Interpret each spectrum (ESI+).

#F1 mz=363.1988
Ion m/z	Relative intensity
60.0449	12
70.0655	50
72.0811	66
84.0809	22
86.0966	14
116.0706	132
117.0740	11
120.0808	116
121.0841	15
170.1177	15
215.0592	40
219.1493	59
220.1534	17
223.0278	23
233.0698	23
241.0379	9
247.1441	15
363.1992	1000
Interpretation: Low-mass fragments fit 120.0808 C8H10N+, 116.0706 C5H10NO2+, 86.0966 C5H12N+, 84.0809 C5H10N+, 72.0811 C4H10N+, 70.0655 C4H8N+, 60.0449 C2H6NO+. Possible markers: 120.0808 (phenylalanine immonium), 84.0809 (lysine or pipecolate immonium), 70.0655 (proline immonium). No confident formula. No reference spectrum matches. tR 2.5 min.

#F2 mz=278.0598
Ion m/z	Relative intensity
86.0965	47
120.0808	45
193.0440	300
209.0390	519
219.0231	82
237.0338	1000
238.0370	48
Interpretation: Candidate ion formulas, none certain: C12H12N3O3S+ 0.76. If right, neutral C12H11N3O3S, [M+H]+. If C12H12N3O3S+: peaks explained: 237.0338 C10H9N2O3S+, 219.0231 C10H7N2O2S+, 209.0390 C9H9N2O2S+, 193.0440 C9H9N2OS+, 120.0808 C8H10N+. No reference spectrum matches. tR 2.6 min.

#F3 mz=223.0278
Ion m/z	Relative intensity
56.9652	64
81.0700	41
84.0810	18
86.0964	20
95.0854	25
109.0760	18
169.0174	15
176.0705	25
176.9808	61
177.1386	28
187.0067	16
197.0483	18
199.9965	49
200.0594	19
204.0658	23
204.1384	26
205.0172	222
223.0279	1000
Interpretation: Neutral losses: H2O to 205.0172. Low-mass fragments fit 81.0700 C6H9+. Candidate ion formulas, none certain: C7H11O6S+ 0.22. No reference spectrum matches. tR 2.6 min.

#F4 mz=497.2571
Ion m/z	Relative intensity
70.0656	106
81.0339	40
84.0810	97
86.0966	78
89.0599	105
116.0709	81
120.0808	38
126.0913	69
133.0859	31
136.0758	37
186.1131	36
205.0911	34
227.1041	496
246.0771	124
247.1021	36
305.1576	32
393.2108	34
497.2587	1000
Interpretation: Low-mass fragments fit 136.0758 C8H10NO+, 120.0808 C8H10N+, 116.0709 C5H10NO2+, 89.0599 C4H9O2+, 86.0966 C5H12N+, 84.0810 C5H10N+, 81.0339 C5H5O+, 70.0656 C4H8N+. Possible markers: 89.0599 (polyethylene glycol unit), 86.0966 (leucine or isoleucine immonium), 84.0810 (lysine or pipecolate immonium). No confident formula. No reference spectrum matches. tR 2.6 min.

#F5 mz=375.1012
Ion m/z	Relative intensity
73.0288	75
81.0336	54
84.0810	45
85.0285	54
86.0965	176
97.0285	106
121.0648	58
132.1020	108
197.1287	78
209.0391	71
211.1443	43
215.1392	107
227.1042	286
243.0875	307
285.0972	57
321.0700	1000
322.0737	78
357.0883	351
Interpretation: Neutral losses: 3 H2O to 321.0700. Low-mass fragments fit 132.1020 C6H14NO2+, 97.0285 C5H5O2+, 86.0965 C5H12N+, 85.0285 C4H5O2+, 81.0336 C5H5O+, 73.0288 C3H5O2+. Possible markers: 86.0965 (leucine or isoleucine immonium). No confident formula. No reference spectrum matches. tR 2.6 min.

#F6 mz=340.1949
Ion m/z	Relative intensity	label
59.0496	56	C3H7O+
84.0809	66
85.0285	154	C4H5O2+
87.0441	344	C4H7O2+
89.0598	460	C4H9O2+
103.0390	1000	C4H7O3+
103.0753	49	C5H11O2+
131.0702	133	C6H11O3+
133.0648	48	C9H9O+
133.0860	379
147.0652	133	C6H11O4+
175.0967	68	C8H15O4+
180.0655	170	C9H10NO3+
191.0917	55	C8H15O5+
198.0759	119
207.1228	67	C9H19O5+
235.1174	62	C10H19O6+
323.1686	60	C14H27O8+ (NH3 lost)
Interpretation: [M+NH4]+ of C14H26O8; best candidate, uncertain: 1,4,7,10,13,16,19-heptaoxacyclohenicosan-2-one, O=C1COCCOCCOCCOCCOCCOCCO1. tR 2.6 min.
Possible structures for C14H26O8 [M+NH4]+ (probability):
1,4,7,10,13,16,19-heptaoxacyclohenicosan-2-one, O=C1COCCOCCOCCOCCOCCOCCO1 (62%)
none of these (38%)

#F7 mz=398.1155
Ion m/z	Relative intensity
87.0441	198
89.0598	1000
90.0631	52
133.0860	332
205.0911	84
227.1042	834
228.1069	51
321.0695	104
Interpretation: Low-mass fragments fit 89.0598 C4H9O2+, 87.0441 C4H7O2+. Possible markers: 89.0598 (polyethylene glycol unit). No confident formula. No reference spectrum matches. tR 2.6 min.

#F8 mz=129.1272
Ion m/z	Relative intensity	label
55.0547	268	C4H7+ (C4H10O lost)
59.0496	128	C3H7O+ (C5H10 lost)
69.0702	1000	C5H9+ (C3H8O lost)
97.0076	46
Interpretation: Likely formula C8H16O ([M+H]+, ion C8H17O+). tR 2.6 min.

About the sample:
Sample origin: Homo sapiens
Instrument: Q Exactive
Study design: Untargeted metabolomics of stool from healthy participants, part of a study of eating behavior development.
This injection: method: C18 RP-UHPLC, Q Exactive, positive mode; clinical group: healthy; material: stool; extract: ethanol-water (9:1)
Dataset: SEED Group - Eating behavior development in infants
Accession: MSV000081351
